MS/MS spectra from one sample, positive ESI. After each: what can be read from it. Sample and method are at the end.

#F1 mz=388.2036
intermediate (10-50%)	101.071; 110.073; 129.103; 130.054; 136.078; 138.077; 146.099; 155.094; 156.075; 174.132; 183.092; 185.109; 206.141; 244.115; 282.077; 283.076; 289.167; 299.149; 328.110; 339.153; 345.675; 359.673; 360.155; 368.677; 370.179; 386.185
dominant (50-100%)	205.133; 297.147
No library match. Formula: undetermined. Low-mass fragments fit 101.071 C4H9N2O+. It comes off at 249 s.

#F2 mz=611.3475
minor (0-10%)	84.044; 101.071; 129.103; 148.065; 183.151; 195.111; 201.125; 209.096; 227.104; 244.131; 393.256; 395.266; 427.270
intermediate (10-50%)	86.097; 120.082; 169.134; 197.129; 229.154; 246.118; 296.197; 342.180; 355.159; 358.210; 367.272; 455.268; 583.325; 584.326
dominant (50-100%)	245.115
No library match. Formula: undetermined. Low-mass fragments fit 101.071 C4H9N2O+, 86.097 C5H12N+. It comes off at 253 s.

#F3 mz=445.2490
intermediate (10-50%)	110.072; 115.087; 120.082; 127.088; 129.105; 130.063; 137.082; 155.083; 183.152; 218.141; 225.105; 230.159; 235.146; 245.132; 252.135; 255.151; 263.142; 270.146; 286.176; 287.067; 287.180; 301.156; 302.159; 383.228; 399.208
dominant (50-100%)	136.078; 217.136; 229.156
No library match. Formula: undetermined. Losses from the precursor: C2H6O to 399.208. Low-mass fragments fit 115.087 C5H11N2O+. It comes off at 250 s.

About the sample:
Source given for the study: environmental samples
Mass spectrometer: maXis
Preparation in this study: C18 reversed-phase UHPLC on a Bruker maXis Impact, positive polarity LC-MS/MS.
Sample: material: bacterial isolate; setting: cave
Study: Cave Bacteria Metabolic Profiling
